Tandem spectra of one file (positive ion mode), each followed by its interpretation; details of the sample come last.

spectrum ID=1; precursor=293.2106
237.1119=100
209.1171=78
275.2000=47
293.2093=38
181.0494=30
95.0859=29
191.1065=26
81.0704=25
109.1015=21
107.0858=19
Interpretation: Ion formula C18H29O3+; adduct and structure open. Estimated probability 0.95. RT = 554 s.
Assigned peaks: 81.0704 C6H9+; 95.0859 C7H11+ (loss of C11H18O3); 107.0858 C8H11+ (loss of C10H18O3); 109.1015 C8H13+ (loss of C10H16O3); 191.1065 C12H15O2+ (loss of C6H14O); 209.1171 C12H17O3+ (loss of C6H12); 293.2093 C18H29O3+ precursor

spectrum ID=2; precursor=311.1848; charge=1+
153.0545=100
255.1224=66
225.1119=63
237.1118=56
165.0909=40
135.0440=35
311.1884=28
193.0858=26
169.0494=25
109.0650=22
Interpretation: C17H27O5+; most likely C17H26O5 as [M+H]+. No structure assigned. Estimated probability 0.77. RT = 518 s.
Assigned peaks: 109.0650 C7H9O+; 135.0440 C8H7O2+ (loss of C9H20O3); 153.0545 C8H9O3+ (loss of C9H18O2); 165.0909 C10H13O2+ (loss of C7H14O3); 169.0494 C8H9O4+ (loss of C9H18O); 193.0858 C11H13O3+ (loss of C6H14O2); 225.1119 C12H17O4+ (loss of C5H10O); 237.1118 C13H17O4+ (loss of C4H10O); 255.1224 C13H19O5+ (loss of C4H8); 311.1884 C17H27O5+ precursor

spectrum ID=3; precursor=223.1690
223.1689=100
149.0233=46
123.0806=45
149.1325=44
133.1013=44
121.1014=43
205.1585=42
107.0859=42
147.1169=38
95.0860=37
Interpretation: Ion formula C14H23O2+; adduct and structure open. Estimated probability 1.00. RT = 525 s.
Assigned peaks: 95.0860 C7H11+ (loss of C7H12O2); 107.0859 C8H11+ (loss of C6H12O2); 123.0806 C8H11O+ (loss of C6H12O); 147.1169 C11H15+ (loss of C3H8O2); 149.1325 C11H17+ (loss of C3H6O2); 205.1585 C14H21O+ (loss of H2O); 223.1689 C14H23O2+ precursor

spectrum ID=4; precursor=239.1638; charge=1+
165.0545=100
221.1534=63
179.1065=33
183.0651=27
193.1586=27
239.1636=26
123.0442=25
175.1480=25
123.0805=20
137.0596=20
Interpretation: Ion formula C14H23O3+; adduct and structure open. Estimated probability 0.99. RT = 488 s.
Assigned peaks: 123.0442 C7H7O2+ (loss of C7H16O); 123.0805 C8H11O+ (loss of C6H12O2); 137.0596 C8H9O2+ (loss of C6H14O); 175.1480 C13H19+ (loss of CH2O2 + H2O); 179.1065 C11H15O2+ (loss of C3H8O); 193.1586 C13H21O+ (loss of CH2O2); 221.1534 C14H21O2+ (loss of H2O); 239.1636 C14H23O3+ precursor
Ranked candidates for C14H22O3 [M+H]+: 3,4-Dimethyl-5-pentyl-2-furanpropanoic acid, CCCCCc1oc(CCC(=O)O)c(C)c1C, p=0.07; 1-oxacyclopentadec-12-ene-2,15-dione, O=C1CC=CCCCCCCCCCC(=O)O1, p=0.05; none of these, p=0.88

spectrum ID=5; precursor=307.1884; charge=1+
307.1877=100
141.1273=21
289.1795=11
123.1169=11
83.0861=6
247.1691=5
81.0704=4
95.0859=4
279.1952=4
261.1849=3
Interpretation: Tentative composition C16H28NaO4+. This ion alone may not settle the call. Estimated probability 0.50. RT = 502 s.
Assigned peaks: 81.0704 C6H9+; 83.0861 C6H11+; 95.0859 C7H11+; 123.1169 C9H15+ (loss of C7H13NaO4); 141.1273 C9H17O+ (loss of C7H11NaO3); 247.1691 C16H23O2+ (loss of H5NaO2); 307.1877 C16H28NaO4+ precursor

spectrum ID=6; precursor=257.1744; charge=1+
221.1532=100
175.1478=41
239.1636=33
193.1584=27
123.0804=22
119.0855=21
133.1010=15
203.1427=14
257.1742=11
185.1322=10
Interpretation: Ion formula C14H25O4+; adduct and structure open. Estimated probability 1.00. RT = 498 s.
Assigned peaks: 119.0855 C9H11+ (loss of C5H14O4); 123.0804 C8H11O+ (loss of C6H14O3); 175.1478 C13H19+ (loss of CH6O4); 185.1322 C14H17+ (loss of H8O4); 193.1584 C13H21O+ (loss of CH2O2 + H2O); 203.1427 C14H19O+ (loss of 3 H2O); 257.1742 C14H25O4+ precursor

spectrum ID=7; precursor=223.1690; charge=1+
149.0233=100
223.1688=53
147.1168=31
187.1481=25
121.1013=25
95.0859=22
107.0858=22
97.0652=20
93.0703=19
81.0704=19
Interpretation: Ion formula C14H23O2+; adduct and structure open. Estimated probability 0.96. RT = 544 s.
Assigned peaks: 81.0704 C6H9+ (loss of C8H14O2); 93.0703 C7H9+ (loss of C7H14O2); 95.0859 C7H11+ (loss of C7H12O2); 97.0652 C6H9O+ (loss of C8H14O); 107.0858 C8H11+ (loss of C6H12O2); 147.1168 C11H15+ (loss of C3H8O2); 187.1481 C14H19+ (loss of 2 H2O); 223.1688 C14H23O2+ precursor

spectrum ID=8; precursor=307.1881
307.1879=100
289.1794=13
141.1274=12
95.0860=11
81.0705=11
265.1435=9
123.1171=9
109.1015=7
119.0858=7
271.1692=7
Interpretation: Tentative composition C16H28NaO4+. This ion alone may not settle the call. Estimated probability 0.58. RT = 541 s.
Assigned peaks: 81.0705 C6H9+; 95.0860 C7H11+; 109.1015 C8H13+ (loss of C8H15NaO4); 119.0858 C9H11+ (loss of C7H17NaO4); 123.1171 C9H15+ (loss of C7H13NaO4); 141.1274 C9H17O+ (loss of C7H11NaO3); 307.1879 C16H28NaO4+ precursor

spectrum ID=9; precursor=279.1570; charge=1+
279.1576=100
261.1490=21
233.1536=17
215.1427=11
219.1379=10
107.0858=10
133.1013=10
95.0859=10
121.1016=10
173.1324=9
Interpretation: Tentative composition C14H24NaO4+. This ion alone may not settle the call. Estimated probability 0.82. RT = 465 s.
Assigned peaks: 95.0859 C7H11+ (loss of C7H13NaO4); 107.0858 C8H11+ (loss of C6H13NaO4); 173.1324 C13H17+ (loss of CH7NaO4); 219.1379 C14H19O2+ (loss of H5NaO2); 279.1576 C14H24NaO4+ precursor

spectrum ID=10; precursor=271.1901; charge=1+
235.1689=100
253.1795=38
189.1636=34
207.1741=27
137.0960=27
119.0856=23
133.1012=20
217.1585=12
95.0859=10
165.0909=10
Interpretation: C15H27O4+; most likely C15H26O4 as [M+H]+. No structure assigned. Class: Fatty Acyls. Estimated probability 0.83. RT = 550 s.
Assigned peaks: 95.0859 C7H11+ (loss of C8H16O4); 119.0856 C9H11+ (loss of C6H16O4); 137.0960 C9H13O+ (loss of C6H14O3); 189.1636 C14H21+ (loss of CH6O4); 207.1741 C14H23O+ (loss of CH2O2 + H2O); 217.1585 C15H21O+ (loss of 3 H2O); 235.1689 C15H23O2+ (loss of 2 H2O); 253.1795 C15H25O3+ (loss of H2O)

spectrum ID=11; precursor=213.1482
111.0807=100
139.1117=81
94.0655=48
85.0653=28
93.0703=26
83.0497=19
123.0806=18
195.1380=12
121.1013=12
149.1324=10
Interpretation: C12H21O3+; most likely C12H20O3 as [M+H]+. No structure assigned. Estimated probability 0.88. RT = 492 s.
Assigned peaks: 83.0497 C5H7O+ (loss of C7H14O2); 85.0653 C5H9O+ (loss of C7H12O2); 93.0703 C7H9+ (loss of C5H12O3); 111.0807 C7H11O+ (loss of C5H10O2); 123.0806 C8H11O+ (loss of C4H10O2); 139.1117 C9H15O+ (loss of C3H6O2); 149.1324 C11H17+ (loss of CH2O2 + H2O); 195.1380 C12H19O2+ (loss of H2O)

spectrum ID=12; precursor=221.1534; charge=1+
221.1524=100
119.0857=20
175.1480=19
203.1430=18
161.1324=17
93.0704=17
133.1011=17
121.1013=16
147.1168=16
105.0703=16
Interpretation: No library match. No formula scored well. Precursor loses H2O to 203.1430, CH2O2 to 175.1480, C2H4O2 to 161.1324. Small ions: 161.1324 C12H17+, 147.1168 C11H15+, 119.0857 C9H11+, 105.0703 C8H9+, 93.0704 C7H9+. RT = 518 s

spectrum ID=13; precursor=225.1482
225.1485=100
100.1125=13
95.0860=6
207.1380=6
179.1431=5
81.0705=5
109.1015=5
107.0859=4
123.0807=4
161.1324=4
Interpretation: Ion formula C13H21O3+; adduct and structure open. Estimated probability 1.00. RT = 509 s.
Assigned peaks: 81.0705 C6H9+ (loss of C7H12O3); 95.0860 C7H11+ (loss of C6H10O3); 107.0859 C8H11+ (loss of C5H10O3); 109.1015 C8H13+ (loss of C5H8O3); 123.0807 C8H11O+ (loss of C5H10O2); 161.1324 C12H17+ (loss of CH2O2 + H2O); 179.1431 C12H19O+ (loss of CH2O2); 207.1380 C13H19O2+ (loss of H2O); 225.1485 C13H21O3+ precursor

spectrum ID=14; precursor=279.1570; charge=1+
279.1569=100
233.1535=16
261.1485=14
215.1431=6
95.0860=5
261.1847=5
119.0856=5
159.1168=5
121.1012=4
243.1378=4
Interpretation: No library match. Formula candidates: C10H24N4O3P+ (68% of fragment height). Precursor loses H2O to 261.1485, 2 H2O to 243.1378, CH2O2 to 233.1535. Small ions: 95.0860 C7H11+. RT = 472 s

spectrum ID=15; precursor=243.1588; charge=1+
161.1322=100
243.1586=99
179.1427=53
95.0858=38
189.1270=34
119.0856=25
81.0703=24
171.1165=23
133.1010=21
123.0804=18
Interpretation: C13H23O4+; most likely C13H22O4 as [M+H]+. No structure assigned. Class: Fatty Acyls. Estimated probability 0.97. RT = 466 s.
Assigned peaks: 81.0703 C6H9+ (loss of C7H14O4); 95.0858 C7H11+ (loss of C6H12O4); 119.0856 C9H11+ (loss of C4H12O4); 123.0804 C8H11O+ (loss of C5H12O3); 161.1322 C12H17+ (loss of CH6O4); 171.1165 C13H15+ (loss of H8O4); 179.1427 C12H19O+ (loss of CH2O2 + H2O); 189.1270 C13H17O+ (loss of 3 H2O); 243.1586 C13H23O4+ precursor

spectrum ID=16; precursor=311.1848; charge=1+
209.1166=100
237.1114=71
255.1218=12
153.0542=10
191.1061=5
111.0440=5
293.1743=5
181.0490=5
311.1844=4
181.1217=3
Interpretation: Tentative composition C17H27O5+. A better scan would help confirm this. RT = 551 s

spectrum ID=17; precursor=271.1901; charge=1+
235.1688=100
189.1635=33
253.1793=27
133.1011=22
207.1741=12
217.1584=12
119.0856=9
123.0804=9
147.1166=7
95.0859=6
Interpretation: Ion formula C15H27O4+; adduct and structure open. RT = 542 s

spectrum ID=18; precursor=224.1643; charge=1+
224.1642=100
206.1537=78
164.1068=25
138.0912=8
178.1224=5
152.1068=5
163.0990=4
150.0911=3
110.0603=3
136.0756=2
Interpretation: C13H22NO2+; most likely C13H21NO2 as [M+H]+. No structure assigned. Estimated probability 0.85. RT = 491 s.
Assigned peaks: 110.0603 C6H8NO+ (loss of C7H14O); 138.0912 C8H12NO+ (loss of C5H10O); 150.0911 C9H12NO+ (loss of C4H10O); 152.1068 C9H14NO+ (loss of C4H8O); 164.1068 C10H14NO+ (loss of C3H8O); 178.1224 C11H16NO+ (loss of C2H6O); 206.1537 C13H20NO+ (loss of H2O); 224.1642 C13H22NO2+ precursor

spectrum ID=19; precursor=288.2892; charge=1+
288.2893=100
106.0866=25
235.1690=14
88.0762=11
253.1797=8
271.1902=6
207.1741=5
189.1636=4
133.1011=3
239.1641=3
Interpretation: Ion formula C17H38NO2+; adduct and structure open. RT = 545 s

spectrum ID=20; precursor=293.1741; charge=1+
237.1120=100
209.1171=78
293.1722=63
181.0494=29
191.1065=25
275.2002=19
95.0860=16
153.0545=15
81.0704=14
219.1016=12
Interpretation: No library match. No formula scored well. Precursor loses C4H8 to 237.1120. Small ions: 95.0860 C7H11+, 81.0704 C6H9+. RT = 552 s

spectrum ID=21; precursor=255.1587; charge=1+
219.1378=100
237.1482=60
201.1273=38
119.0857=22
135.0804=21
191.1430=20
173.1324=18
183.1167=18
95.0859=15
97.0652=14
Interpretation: C14H23O4+; most likely C14H22O4 as [M+H]+. No structure assigned. Estimated probability 0.80. RT = 460 s.
Assigned peaks: 95.0859 C7H11+ (loss of C7H12O4); 97.0652 C6H9O+ (loss of C8H14O3); 119.0857 C9H11+ (loss of C5H12O4); 135.0804 C9H11O+ (loss of C5H12O3); 173.1324 C13H17+ (loss of CH6O4); 183.1167 C14H15+ (loss of H8O4); 191.1430 C13H19O+ (loss of CH2O2 + H2O); 201.1273 C14H17O+ (loss of 3 H2O); 219.1378 C14H19O2+ (loss of 2 H2O); 237.1482 C14H21O3+ (loss of H2O)

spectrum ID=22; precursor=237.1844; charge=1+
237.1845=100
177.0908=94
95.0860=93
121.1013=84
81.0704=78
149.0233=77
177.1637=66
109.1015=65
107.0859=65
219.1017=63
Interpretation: C15H25O2+; most likely C15H24O2 as [M+H]+. No structure assigned. Estimated probability 0.85. RT = 532 s.
Assigned peaks: 81.0704 C6H9+ (loss of C9H16O2); 95.0860 C7H11+ (loss of C8H14O2); 107.0859 C8H11+ (loss of C7H14O2); 109.1015 C8H13+ (loss of C7H12O2); 177.1637 C13H21+ (loss of C2H4O2); 237.1845 C15H25O2+ precursor
Ranked candidates for C15H24O2 [M+H]+: farnesoic acid, CC(C)=CCCC(C)=CCCC(C)=CC(=O)O, p=0.14; trideca-1,4,7-trienyl acetate, CCCCCC=CCC=CCC=COC(C)=O, p=0.05; none of these, p=0.81

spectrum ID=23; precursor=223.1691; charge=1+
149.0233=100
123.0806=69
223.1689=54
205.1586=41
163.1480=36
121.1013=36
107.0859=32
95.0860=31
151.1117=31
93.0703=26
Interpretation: Ion formula C14H23O2+; adduct and structure open. Estimated probability 1.00. RT = 551 s.
Assigned peaks: 93.0703 C7H9+ (loss of C7H14O2); 95.0860 C7H11+ (loss of C7H12O2); 107.0859 C8H11+ (loss of C6H12O2); 123.0806 C8H11O+ (loss of C6H12O); 151.1117 C10H15O+ (loss of C4H8O); 163.1480 C12H19+ (loss of C2H4O2); 205.1586 C14H21O+ (loss of H2O); 223.1689 C14H23O2+ precursor

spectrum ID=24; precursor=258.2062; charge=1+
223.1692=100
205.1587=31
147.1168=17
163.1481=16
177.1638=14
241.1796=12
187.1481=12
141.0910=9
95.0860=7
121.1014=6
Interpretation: C14H28NO3+; most likely C14H24O3 as [M+NH4]+. No structure assigned. A better scan would help confirm this. Estimated probability 0.89. RT = 528 s.
Assigned peaks: 95.0860 C7H11+ (loss of C7H17NO3); 141.0910 C8H13O2+ (loss of C6H15NO); 147.1168 C11H15+ (loss of C3H13NO3); 163.1481 C12H19+ (loss of C2H9NO3); 177.1638 C13H21+ (loss of CH7NO3); 187.1481 C14H19+ (loss of H9NO3); 205.1587 C14H21O+ (loss of 2 H2O + NH3); 223.1692 C14H23O2+ (loss of H2O + NH3); 241.1796 C14H25O3+ (loss of NH3)

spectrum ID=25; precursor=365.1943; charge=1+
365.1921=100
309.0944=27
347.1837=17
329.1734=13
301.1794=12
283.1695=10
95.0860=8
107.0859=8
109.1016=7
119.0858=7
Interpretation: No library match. No formula scored well. Precursor loses 2 H2O to 329.1734, CH2O2 + H2O to 301.1794. Small ions: 119.0858 C9H11+, 109.1016 C8H13+, 107.0859 C8H11+, 95.0860 C7H11+. RT = 465 s

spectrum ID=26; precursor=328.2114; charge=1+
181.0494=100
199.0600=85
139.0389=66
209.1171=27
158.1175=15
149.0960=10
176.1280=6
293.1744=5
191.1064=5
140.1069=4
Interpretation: C17H30NO5+; most likely C17H26O5 as [M+NH4]+. No structure assigned. Estimated probability 0.86. RT = 549 s.
Assigned peaks: 139.0389 C7H7O3+ (loss of C10H23NO2); 149.0960 C10H13O+ (loss of C7H17NO4); 158.1175 C8H16NO2+ (loss of C9H14O3); 176.1280 C8H18NO3+ (loss of C9H12O2); 199.0600 C9H11O5+ (loss of C8H19N); 209.1171 C12H17O3+ (loss of C5H13NO2)

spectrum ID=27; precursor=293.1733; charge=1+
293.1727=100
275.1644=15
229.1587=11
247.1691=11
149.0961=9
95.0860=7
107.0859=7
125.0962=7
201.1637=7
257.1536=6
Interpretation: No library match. No formula scored well. Precursor loses H2O to 275.1644, 2 H2O to 257.1536, CH2O2 to 247.1691, CH2O2 + H2O to 229.1587. Small ions: 149.0961 C10H13O+, 125.0962 C8H13O+, 107.0859 C8H11+, 95.0860 C7H11+. RT = 539 s

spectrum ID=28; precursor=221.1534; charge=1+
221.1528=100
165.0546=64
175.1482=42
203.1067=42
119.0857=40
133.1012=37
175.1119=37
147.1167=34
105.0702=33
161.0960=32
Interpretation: Ion formula C14H21O2+; adduct and structure open. Estimated probability 1.00. RT = 491 s.
Assigned peaks: 105.0702 C8H9+ (loss of C6H12O2); 119.0857 C9H11+ (loss of C5H10O2); 147.1167 C11H15+ (loss of C3H6O2); 161.0960 C11H13O+ (loss of C3H8O); 175.1119 C12H15O+ (loss of C2H6O); 175.1482 C13H19+ (loss of CH2O2); 221.1528 C14H21O2+ precursor

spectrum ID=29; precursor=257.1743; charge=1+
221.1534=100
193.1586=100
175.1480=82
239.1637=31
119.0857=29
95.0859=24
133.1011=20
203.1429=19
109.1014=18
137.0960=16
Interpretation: A weak lead: FA 14:2;O2, C14H24O4, [M+H]+. Estimated probability 0.65. RT = 510 s.
Assigned peaks: 95.0859 C7H11+ (loss of C7H14O4); 109.1014 C8H13+ (loss of C6H12O4); 119.0857 C9H11+ (loss of C5H14O4); 137.0960 C9H13O+ (loss of C5H12O3); 175.1480 C13H19+ (loss of CH6O4); 193.1586 C13H21O+ (loss of CH2O2 + H2O); 203.1429 C14H19O+ (loss of 3 H2O); 221.1534 C14H21O2+ (loss of 2 H2O)

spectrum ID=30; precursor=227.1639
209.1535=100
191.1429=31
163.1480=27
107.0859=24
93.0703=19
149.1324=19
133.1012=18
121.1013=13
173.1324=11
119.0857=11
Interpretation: C13H23O3+; most likely C13H22O3 as [M+H]+. No structure assigned. Estimated probability 0.87. RT = 509 s.
Assigned peaks: 93.0703 C7H9+ (loss of C6H14O3); 107.0859 C8H11+ (loss of C5H12O3); 119.0857 C9H11+ (loss of C4H12O3); 149.1324 C11H17+ (loss of C2H6O3); 163.1480 C12H19+ (loss of CH2O2 + H2O); 173.1324 C13H17+ (loss of 3 H2O); 191.1429 C13H19O+ (loss of 2 H2O); 209.1535 C13H21O2+ (loss of H2O)
Ranked candidates for C13H22O3 [M+H]+: tridecane-2,7,12-trione, CC(=O)CCCCC(=O)CCCCC(C)=O, p=0.21; none of these, p=0.79

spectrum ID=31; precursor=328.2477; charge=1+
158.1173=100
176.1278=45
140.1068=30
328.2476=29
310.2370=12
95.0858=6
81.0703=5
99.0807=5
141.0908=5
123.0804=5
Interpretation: [M+H]+ of C18H33NO4; probably CC(C)CC1NC(=O)CCCCCCCC(C)OC(=O)CC1O or a near isomer. Estimated probability 0.77. RT = 531 s.
Assigned peaks: 81.0703 C6H9+; 95.0858 C7H11+; 99.0807 C6H11O+; 123.0804 C8H11O+; 140.1068 C8H14NO+ (loss of C10H20O3); 141.0908 C8H13O2+ (loss of C10H21NO2); 158.1173 C8H16NO2+ (loss of C10H18O2); 176.1278 C8H18NO3+ (loss of C10H16O); 328.2476 C18H34NO4+ precursor
Ranked candidates for C18H33NO4 [M+H]+: CC(C)CC1NC(=O)CCCCCCCC(C)OC(=O)CC1O, p=0.32; none of these, p=0.68

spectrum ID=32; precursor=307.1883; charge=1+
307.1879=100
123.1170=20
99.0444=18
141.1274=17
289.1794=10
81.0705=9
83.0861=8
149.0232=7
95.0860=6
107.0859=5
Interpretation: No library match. No formula scored well. Precursor loses H2O to 289.1794. Small ions: 141.1274 C9H17O+, 123.1170 C9H15+, 107.0859 C8H11+, 99.0444 C5H7O2+, 95.0860 C7H11+, 83.0861 C6H11+, 81.0705 C6H9+. RT = 522 s

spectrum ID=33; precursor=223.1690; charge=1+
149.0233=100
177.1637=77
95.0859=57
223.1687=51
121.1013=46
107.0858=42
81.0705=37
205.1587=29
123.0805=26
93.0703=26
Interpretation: Ion formula C14H23O2+; adduct and structure open. Estimated probability 1.00. RT = 557 s.
Assigned peaks: 81.0705 C6H9+ (loss of C8H14O2); 93.0703 C7H9+ (loss of C7H14O2); 95.0859 C7H11+ (loss of C7H12O2); 107.0858 C8H11+ (loss of C6H12O2); 123.0805 C8H11O+ (loss of C6H12O); 177.1637 C13H21+ (loss of CH2O2); 205.1587 C14H21O+ (loss of H2O); 223.1687 C14H23O2+ precursor

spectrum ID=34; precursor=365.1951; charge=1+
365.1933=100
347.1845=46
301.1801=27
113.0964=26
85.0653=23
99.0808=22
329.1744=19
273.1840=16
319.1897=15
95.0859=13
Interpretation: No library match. No formula scored well. Precursor loses 2 H2O to 329.1744, CH2O2 to 319.1897, CH2O2 + H2O to 301.1801. Small ions: 113.0964 C7H13O+, 99.0808 C6H11O+, 95.0859 C7H11+, 85.0653 C5H9O+. RT = 482 s

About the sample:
Source given for the study: environmental samples
Acquired on: Q Exactive
Preparation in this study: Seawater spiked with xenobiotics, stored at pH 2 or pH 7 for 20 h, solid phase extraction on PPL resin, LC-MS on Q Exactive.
This injection: storage ph: 7; setting: coastal seawater pier; material: seawater extracted on PPL resin; time: 20 h; treatment: xenobiotic mix spike; dose: 0 ng
Title: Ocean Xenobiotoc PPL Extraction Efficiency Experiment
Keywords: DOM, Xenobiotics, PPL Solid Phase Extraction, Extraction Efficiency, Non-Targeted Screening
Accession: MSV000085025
